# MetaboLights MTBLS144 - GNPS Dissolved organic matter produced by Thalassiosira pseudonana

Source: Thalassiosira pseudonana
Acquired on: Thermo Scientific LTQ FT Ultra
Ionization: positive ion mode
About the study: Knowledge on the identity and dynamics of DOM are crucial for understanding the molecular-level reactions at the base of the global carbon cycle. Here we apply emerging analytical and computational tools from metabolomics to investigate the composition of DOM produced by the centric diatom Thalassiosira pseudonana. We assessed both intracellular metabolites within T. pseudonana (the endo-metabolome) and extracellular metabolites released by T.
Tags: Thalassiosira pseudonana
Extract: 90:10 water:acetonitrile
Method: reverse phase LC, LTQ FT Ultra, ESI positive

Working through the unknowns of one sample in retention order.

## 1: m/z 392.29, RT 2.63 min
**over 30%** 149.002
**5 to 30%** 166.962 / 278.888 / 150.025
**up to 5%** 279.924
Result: Reads as siloxane background ion. A better scan would help confirm this.

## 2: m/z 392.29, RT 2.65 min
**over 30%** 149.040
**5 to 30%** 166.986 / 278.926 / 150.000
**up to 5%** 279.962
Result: Reads as siloxane background ion. A better scan would help confirm this.

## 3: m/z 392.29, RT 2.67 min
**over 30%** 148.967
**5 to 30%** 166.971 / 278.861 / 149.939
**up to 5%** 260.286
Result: Reads as siloxane background ion. A better scan would help confirm this.

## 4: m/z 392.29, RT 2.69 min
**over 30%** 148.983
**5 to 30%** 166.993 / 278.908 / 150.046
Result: Reads as siloxane background ion. A better scan would help confirm this.

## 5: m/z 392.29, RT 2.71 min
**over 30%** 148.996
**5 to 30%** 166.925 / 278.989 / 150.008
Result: Reads as siloxane background ion. A better scan would help confirm this.

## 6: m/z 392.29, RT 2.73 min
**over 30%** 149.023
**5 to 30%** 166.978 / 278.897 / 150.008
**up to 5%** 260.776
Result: Reads as siloxane background ion. A better scan would help confirm this.

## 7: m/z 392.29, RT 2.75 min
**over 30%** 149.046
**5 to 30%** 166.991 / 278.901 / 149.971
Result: Reads as siloxane background ion. A better scan would help confirm this.

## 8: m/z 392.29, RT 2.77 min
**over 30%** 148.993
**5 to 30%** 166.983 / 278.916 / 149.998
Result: Reads as siloxane background ion. A better scan would help confirm this.

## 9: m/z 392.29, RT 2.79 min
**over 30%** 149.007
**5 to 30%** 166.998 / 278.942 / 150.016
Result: Reads as siloxane background ion. A better scan would help confirm this.

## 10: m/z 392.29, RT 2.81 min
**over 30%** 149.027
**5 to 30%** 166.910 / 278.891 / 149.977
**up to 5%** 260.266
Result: Reads as siloxane background ion. A better scan would help confirm this.

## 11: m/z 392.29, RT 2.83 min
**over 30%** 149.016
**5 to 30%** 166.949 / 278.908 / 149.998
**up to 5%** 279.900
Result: Reads as siloxane background ion. A better scan would help confirm this.

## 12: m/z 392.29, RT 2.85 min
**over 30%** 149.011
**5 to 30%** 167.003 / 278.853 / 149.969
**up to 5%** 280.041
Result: Reads as siloxane background ion. A better scan would help confirm this.

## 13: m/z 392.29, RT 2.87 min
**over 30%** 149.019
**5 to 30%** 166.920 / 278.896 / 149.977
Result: Reads as siloxane background ion. A better scan would help confirm this.

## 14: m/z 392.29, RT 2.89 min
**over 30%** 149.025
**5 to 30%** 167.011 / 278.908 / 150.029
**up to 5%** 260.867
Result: Reads as siloxane background ion. A better scan would help confirm this.

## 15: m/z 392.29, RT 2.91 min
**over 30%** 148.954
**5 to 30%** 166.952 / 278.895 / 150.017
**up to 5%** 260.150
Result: Reads as siloxane background ion. A better scan would help confirm this.

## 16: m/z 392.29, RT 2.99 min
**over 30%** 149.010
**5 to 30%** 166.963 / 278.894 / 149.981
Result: Reads as siloxane background ion. A better scan would help confirm this.

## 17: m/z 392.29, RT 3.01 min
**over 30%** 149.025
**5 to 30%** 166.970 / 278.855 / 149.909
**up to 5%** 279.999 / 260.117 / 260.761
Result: Reads as siloxane background ion. A better scan would help confirm this.

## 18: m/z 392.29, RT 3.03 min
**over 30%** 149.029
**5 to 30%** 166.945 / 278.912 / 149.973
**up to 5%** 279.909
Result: Reads as siloxane background ion. A better scan would help confirm this.

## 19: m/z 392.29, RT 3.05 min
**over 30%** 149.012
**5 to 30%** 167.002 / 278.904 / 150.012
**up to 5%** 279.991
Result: Reads as siloxane background ion. A better scan would help confirm this.

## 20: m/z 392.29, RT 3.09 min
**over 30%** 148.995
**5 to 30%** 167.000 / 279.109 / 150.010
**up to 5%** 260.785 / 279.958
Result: Reads as siloxane background ion. A better scan would help confirm this.

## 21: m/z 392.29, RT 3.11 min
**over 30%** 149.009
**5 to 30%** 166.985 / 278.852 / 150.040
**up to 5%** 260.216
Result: Reads as siloxane background ion. A better scan would help confirm this.

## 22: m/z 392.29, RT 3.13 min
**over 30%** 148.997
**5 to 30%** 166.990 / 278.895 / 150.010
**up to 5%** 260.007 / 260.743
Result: Reads as siloxane background ion. A better scan would help confirm this.

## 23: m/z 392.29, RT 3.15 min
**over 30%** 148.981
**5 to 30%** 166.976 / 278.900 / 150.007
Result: Reads as siloxane background ion. A better scan would help confirm this.

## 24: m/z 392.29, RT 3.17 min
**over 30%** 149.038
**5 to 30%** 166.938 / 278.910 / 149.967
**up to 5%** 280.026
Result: Reads as siloxane background ion. A better scan would help confirm this.

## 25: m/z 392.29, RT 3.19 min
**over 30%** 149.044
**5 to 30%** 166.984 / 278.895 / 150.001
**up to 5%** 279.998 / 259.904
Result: Reads as siloxane background ion.
